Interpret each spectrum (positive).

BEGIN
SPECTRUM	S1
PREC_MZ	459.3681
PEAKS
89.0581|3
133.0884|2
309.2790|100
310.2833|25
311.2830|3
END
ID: A weak lead: FA 18:1 ester of tetraethylene glycol, C26H50O6, [M+H]+. A better scan would help confirm this. (p = 0.53). RT = 453 s.
Peaks:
  309.2790 C20H37O2+

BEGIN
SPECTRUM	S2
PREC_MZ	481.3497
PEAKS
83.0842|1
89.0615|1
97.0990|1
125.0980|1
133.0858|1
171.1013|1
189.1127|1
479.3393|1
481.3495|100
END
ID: The ion is C26H50NaO6+. Another ion of the same compound would help confirm this. RT = 456 s

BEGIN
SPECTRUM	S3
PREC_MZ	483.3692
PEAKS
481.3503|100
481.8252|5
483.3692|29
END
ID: Best ion formula, uncertain: C28H51O6+. A better scan would help confirm this. RT = 457 s

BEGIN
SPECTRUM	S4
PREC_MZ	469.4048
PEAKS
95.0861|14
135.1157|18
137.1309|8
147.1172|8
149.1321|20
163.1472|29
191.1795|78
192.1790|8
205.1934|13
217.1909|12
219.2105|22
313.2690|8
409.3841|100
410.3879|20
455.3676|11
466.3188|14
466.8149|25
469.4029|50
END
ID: Ion C32H53O2+, likely [M+H]+ of C32H52O2; structure open. RT = 458 s

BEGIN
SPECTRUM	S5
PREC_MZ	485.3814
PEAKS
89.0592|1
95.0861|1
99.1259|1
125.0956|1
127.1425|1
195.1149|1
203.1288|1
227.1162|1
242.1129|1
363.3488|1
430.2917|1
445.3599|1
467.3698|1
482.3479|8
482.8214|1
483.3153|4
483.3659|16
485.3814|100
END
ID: Best ion formula, uncertain: C26H54NaO6+. A better scan would help confirm this. RT = 459 s

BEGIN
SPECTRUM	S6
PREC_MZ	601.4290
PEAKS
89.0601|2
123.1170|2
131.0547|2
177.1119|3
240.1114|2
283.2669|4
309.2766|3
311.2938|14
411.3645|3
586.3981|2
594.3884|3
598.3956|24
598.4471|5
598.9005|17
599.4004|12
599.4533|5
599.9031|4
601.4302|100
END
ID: Small ions: 123.1170 C9H15+, 89.0601 C4H9O2+. RT = 461 s

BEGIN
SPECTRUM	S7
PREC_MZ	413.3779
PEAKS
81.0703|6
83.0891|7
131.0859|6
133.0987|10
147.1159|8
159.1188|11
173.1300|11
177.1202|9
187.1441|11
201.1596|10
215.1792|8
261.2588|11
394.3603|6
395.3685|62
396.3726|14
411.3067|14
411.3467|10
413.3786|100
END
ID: The ion is C29H49O+. RT = 463 s

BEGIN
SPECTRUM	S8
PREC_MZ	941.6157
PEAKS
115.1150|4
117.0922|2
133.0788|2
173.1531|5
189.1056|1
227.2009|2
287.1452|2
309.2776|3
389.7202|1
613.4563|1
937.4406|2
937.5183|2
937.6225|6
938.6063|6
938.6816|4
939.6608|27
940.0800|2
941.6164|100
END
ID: Best ion formula, uncertain: C46H94KO16+. Another ion of the same compound would help confirm this. RT = 463 s

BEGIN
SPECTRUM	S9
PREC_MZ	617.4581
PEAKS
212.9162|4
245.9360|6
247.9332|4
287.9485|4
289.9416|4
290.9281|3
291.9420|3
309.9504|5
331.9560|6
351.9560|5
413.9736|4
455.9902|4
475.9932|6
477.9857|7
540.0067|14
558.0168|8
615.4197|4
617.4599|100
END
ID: Best ion formula, uncertain: C32H66NaO9+. Another ion of the same compound would help confirm this. RT = 463 s

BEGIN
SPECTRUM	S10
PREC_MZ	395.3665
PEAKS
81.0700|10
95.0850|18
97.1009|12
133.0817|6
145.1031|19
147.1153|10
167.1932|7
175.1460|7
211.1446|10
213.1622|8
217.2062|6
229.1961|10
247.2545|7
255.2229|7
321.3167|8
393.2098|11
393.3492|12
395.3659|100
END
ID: Best ion formula, uncertain: C29H47+. A better scan would help confirm this. RT = 464 s

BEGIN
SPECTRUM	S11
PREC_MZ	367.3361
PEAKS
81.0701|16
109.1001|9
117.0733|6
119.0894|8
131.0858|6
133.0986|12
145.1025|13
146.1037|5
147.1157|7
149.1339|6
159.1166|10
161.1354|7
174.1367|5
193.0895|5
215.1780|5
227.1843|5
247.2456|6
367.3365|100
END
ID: The ion is C27H43+. RT = 465 s

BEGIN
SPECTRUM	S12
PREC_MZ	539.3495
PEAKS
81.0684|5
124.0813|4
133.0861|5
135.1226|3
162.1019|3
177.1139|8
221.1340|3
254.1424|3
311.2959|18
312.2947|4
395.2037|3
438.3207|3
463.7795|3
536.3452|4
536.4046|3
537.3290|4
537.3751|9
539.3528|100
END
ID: Small ions: 162.1019 C9H12N3+, 133.0861 C6H13O3+. RT = 465 s

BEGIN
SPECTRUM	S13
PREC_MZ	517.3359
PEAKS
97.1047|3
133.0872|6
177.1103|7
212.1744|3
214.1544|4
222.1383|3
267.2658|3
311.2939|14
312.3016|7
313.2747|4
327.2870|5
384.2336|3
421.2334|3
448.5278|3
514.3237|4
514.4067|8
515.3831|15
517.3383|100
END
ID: Best ion formula, uncertain: C27H49O9+. A better scan would help confirm this. RT = 465 s

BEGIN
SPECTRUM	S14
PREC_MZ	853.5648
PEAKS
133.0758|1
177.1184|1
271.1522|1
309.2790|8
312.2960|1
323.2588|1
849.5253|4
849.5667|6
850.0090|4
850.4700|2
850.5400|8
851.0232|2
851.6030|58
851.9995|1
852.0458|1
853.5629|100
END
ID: Best ion formula, uncertain: C42H86KO14+. Another ion of the same compound would help confirm this. RT = 466 s

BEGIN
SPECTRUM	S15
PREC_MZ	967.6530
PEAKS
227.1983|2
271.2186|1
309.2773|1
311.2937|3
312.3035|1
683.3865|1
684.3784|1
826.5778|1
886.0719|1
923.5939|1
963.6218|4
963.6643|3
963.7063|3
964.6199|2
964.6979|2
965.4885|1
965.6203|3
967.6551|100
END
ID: Best ion formula, uncertain: C48H96NaO17+. Another ion of the same compound would help confirm this. RT = 466 s

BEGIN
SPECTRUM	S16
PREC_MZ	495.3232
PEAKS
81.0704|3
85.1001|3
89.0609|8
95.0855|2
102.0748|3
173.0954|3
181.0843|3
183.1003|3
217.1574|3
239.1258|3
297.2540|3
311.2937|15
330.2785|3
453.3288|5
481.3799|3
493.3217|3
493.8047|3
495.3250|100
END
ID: Small ions: 95.0855 C7H11+, 81.0704 C6H9+. RT = 467 s

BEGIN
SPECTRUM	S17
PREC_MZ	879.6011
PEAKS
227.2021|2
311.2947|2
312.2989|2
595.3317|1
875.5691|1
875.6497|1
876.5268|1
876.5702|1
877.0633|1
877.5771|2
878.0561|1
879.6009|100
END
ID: Best ion formula, uncertain: C44H88NaO15+. Another ion of the same compound would help confirm this. RT = 470 s

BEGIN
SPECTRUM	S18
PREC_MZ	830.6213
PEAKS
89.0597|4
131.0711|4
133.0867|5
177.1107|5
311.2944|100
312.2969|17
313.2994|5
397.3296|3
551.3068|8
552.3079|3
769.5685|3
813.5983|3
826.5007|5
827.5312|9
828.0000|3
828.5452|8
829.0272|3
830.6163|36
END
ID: [M+NH4]+ of C42H84O14; a weak lead is CCCCCCCCCCCCCCCCCC(=O)OCCOCCOCCOCCOCCOCCOCCOCCOCCOCCOCCOCCO or something close to it. A better scan would help confirm this. (p = 0.62). RT = 470 s.
Chance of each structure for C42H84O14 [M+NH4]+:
  CCCCCCCCCCCCCCCCCC(=O)OCCOCCOCCOCCOCCOCCOCCOCCOCCOCCOCCOCCO: 0.62
  something else: 0.38
Peaks:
  830.6163 precursor
  311.2944 C20H39O2+
  133.0867 C6H13O3+
  89.0597 C4H9O2+

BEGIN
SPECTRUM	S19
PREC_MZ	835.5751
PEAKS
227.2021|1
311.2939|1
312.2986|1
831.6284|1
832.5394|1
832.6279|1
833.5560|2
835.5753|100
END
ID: The ion is C42H84NaO14+. Another ion of the same compound would help confirm this. RT = 471 s

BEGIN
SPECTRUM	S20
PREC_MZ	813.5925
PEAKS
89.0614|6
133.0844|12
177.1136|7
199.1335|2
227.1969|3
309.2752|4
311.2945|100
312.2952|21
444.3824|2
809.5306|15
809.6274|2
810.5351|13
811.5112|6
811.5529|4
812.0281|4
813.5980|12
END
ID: [M+H]+ of C42H84O14; a weak lead is CCCCCCCCCCCCCCCCCC(=O)OCCOCCOCCOCCOCCOCCOCCOCCOCCOCCOCCOCCO or something close to it. A better scan would help confirm this. (p = 0.54). RT = 471 s.
Chance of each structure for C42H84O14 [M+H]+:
  CCCCCCCCCCCCCCCCCC(=O)OCCOCCOCCOCCOCCOCCOCCOCCOCCOCCOCCOCCO: 0.54
  CCCCCCCCC(CCCCCCCC)C(=O)OCCOCCOCCOCCOCCOCCOCCOCCOCCOCCOCCOCCO: 0.03
  something else: 0.43
Peaks:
  813.5980 precursor
  311.2945 C20H39O2+

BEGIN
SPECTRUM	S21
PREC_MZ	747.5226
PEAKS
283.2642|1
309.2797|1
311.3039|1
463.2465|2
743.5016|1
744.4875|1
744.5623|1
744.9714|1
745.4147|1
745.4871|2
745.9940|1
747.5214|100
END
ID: Best ion formula, uncertain: C38H76NaO12+. A better scan would help confirm this. RT = 471 s

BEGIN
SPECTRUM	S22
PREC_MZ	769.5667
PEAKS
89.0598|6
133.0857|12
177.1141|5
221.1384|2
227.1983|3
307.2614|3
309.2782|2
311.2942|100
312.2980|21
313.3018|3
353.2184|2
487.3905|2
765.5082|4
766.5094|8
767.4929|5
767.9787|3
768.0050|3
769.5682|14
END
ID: Ion C40H81O13+, likely [M+H]+ of C40H80O13; structure open. A better scan would help confirm this. (p = 0.73). RT = 472 s.
Chance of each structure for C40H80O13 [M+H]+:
  CCCCCCCCCCCCCCCCCC(=O)OCCOCCOCCOCCOCCOCCOCCOCCOCCOCCOCCO: 0.35
  something else: 0.65
Peaks:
  769.5682 precursor
  311.2942 C20H39O2+
  133.0857 C6H13O3+
  89.0598 C4H9O2+

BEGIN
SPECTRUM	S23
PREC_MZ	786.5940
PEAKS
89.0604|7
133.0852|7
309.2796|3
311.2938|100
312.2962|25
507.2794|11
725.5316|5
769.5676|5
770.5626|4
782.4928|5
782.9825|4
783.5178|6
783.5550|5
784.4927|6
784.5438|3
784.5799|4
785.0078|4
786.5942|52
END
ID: Best ion formula, uncertain: C40H84NO13+. Another ion of the same compound would help confirm this. (p = 0.84). RT = 472 s.
Peaks:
  786.5942 precursor
  770.5626 C39H80NO13+
  769.5676 C40H81O13+
  311.2938 C20H39O2+
  133.0852 C6H13O3+
  89.0604 C4H9O2+

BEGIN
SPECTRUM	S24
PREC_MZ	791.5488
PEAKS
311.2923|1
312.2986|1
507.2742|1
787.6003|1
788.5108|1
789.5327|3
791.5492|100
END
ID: The ion is C40H80NaO13+. Another ion of the same compound would help confirm this. RT = 472 s

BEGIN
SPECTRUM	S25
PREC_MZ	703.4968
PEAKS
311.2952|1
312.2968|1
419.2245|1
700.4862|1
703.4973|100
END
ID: Best ion formula, uncertain: C36H72NaO11+. (p = 0.71). RT = 473 s.
Chance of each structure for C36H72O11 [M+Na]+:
  CCCCCCCCCCCCCCCCCC(=O)OCCOCCOCCOCCOCCOCCOCCOCCOCCO: 0.44
  something else: 0.56
Peaks:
  703.4973 precursor
  419.2245 C18H36NaO9+
  311.2952 C20H39O2+
